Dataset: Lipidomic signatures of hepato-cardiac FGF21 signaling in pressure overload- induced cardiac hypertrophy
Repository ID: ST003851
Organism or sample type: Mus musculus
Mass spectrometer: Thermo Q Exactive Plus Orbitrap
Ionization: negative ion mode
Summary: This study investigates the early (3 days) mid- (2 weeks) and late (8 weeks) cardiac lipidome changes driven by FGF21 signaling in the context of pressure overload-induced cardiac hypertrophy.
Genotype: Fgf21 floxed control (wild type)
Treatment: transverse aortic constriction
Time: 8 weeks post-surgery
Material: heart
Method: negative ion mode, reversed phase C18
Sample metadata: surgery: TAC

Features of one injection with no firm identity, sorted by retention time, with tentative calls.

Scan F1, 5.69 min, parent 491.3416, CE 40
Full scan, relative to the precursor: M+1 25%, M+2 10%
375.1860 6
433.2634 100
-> Tentative formulas, best first: C27H47N4O2S- 0.61. Top candidate: [M-H]- of C27H48N4O2S.

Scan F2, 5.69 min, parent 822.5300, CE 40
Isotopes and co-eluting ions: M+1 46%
62.0926 12
122.9835 13
146.8269 11
164.8562 14
255.2347 15
281.2489 40 C18H33O2-
294.9688 12
303.2327 100 C20H31O2-
327.2338 15
329.2497 45
498.3946 15 C32H52NO3-
822.5204 42 C45H77NO10P- (precursor)
-> Tentatively the lipid PS 39:5 (C45H78NO10P, [M-H]-). This scan alone may not settle the call. (p = 0.67)

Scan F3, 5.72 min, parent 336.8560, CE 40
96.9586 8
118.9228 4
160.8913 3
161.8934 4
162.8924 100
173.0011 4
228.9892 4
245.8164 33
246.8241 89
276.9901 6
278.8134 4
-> Reads as inorganic or metal-containing ion. (p = 0.80)

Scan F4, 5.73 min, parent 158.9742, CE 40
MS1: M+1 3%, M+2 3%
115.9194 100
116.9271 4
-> Reads as inorganic or metal-containing ion. (p = 0.80)

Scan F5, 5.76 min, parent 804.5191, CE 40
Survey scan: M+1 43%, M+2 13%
59.0122 7
70.0195 11
78.9575 34
96.9693 7 H2O4P-
210.2682 8
283.2423 36 C21H31-
327.2332 100 C22H31O2-
454.7873 10
494.2888 11 C23H45NO8P-
725.2972 8
778.3463 8
804.5195 64 C45H75NO9P- (precursor)
-> Tentatively CCC=CCC=CCC=CCC=CCC=CCC=CCCC(=O)OC(COC(=O)CCCCCCCCCCCCCCC)COP(=O)(O)OCC(N)C(C)=O or a related isomer (C45H76NO9P, [M-H]-). (p = 0.51).
Possible structures for C45H76NO9P [M-H]- (probability): CCC=CCC=CCC=CCC=CCC=CCC=CCCC(=O)OC(COC(=O)CCCCCCCCCCCCCCC)COP(=O)(O)OCC(N)C(C)=O 14% | CCC=CCC=CCC=CCC=CCC=CCC=CCCC(=O)OCC(COP(=O)(O)OCCNC(=O)CCCCCCCCCCCCCCC)OC(C)=O 10% | not listed 76%

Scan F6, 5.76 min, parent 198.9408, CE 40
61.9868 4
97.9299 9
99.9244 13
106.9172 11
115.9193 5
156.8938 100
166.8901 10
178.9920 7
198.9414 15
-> Reads as inorganic or metal-containing ion. (p = 0.80) The spectrum may be mixed.

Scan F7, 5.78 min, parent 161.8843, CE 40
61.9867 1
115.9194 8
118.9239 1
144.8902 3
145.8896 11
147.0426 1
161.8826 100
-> Reads as inorganic or metal-containing ion. (p = 0.80) The spectrum may be mixed.

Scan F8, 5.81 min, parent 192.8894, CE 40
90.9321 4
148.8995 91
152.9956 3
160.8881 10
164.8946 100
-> Reads as inorganic or metal-containing ion. (p = 0.80)

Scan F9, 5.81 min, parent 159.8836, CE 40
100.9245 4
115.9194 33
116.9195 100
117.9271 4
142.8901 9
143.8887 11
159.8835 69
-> Reads as inorganic or metal-containing ion. (p = 0.80) The spectrum may be mixed.

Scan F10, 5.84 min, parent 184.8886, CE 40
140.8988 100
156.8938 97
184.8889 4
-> Reads as inorganic or metal-containing ion. (p = 0.80)

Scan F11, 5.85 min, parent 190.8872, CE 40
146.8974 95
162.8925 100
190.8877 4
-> Reads as inorganic or metal-containing ion. (p = 0.80)

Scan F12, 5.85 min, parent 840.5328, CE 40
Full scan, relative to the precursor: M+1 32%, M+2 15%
78.9575 28
115.9192 13
145.0484 12
156.8038 12
168.0415 10
240.2181 11
255.2332 84 C16H31O2-
283.2436 30 C21H31-
327.2331 100 C22H31O2-
469.5302 11
715.2305 13
790.5383 71
-> Best ion formula, uncertain: C46H80ClNO8P-. (p = 0.65)

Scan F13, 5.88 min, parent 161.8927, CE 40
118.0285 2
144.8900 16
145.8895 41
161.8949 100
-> Reads as inorganic or metal-containing ion. This scan alone may not settle the call. (p = 0.78) The spectrum may be mixed.

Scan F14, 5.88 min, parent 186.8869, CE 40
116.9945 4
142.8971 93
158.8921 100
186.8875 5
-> Reads as inorganic or metal-containing ion. (p = 0.80)

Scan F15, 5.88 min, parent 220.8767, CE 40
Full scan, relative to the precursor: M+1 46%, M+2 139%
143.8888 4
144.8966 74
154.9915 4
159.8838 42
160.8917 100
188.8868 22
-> Reads as inorganic or metal-containing ion. (p = 0.80)

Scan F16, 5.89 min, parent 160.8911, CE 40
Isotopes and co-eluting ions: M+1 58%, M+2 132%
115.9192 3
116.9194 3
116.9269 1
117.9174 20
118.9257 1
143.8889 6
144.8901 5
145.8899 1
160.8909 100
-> Reads as inorganic or metal-containing ion. (p = 0.80)

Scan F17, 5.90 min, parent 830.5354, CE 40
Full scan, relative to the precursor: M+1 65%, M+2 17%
59.0121 7
60.9856 4
78.9576 30
122.9842 10 C2H4O4P-
131.0218 5
283.2436 34 C21H31-
327.2336 100 C22H31O2-
507.1625 5
520.3042 17 C25H47NO8P-
830.5362 52 C47H77NO9P- (precursor)
-> Tentatively CCC=CCC=CCC=CCC=CCC=CCC=CCCC(=O)OCC(COP(=O)(O)OCCNC(=O)CCCCC)OC(=O)CCCCCCCC=CCCCC or a related isomer (C47H78NO9P, [M-H]-). Class: Glycerophospholipids. (p = 0.51).
Possible structures for C47H78NO9P [M-H]- (probability): CCC=CCC=CCC=CCC=CCC=CCC=CCCC(=O)OC(COC(=O)CCC=CCCCCCCCCCCCCC)COP(=O)(O)OCC(N)C(C)=O 11% | CCC=CCC=CCC=CCC=CCC=CCC=CCCC(=O)OCC(COP(=O)(O)OCCNC(=O)CCCCCCCC=CCCCCCCCC)OC(C)=O 10% | CCC=CCC=CCC=CCC=CCC=CCC=CCCC(=O)OC(COC(C)=O)COP(=O)(O)OCCNC(=O)CCCCCCCC=CCCCCCCCC 10% | CCC=CCC=CCC=CCC=CCC=CCC=CCCC(=O)OCC(COP(=O)(O)OCCNC(=O)CCCCC)OC(=O)CCCCCCCC=CCCCC 4% | CCC=CCC=CCC=CCC=CCC=CCC=CCCC(=O)OC(COC(=O)CCCCCCCC=CCCCC)COP(=O)(O)OCCNC(=O)CCCCC 4% | not listed 61%

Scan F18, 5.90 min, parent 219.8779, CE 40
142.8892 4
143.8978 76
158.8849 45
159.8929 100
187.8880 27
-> Reads as inorganic or metal-containing ion. (p = 0.80)

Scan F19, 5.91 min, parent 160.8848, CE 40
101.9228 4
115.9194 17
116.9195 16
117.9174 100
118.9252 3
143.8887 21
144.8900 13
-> Reads as inorganic or metal-containing ion. (p = 0.80) The spectrum may be mixed.
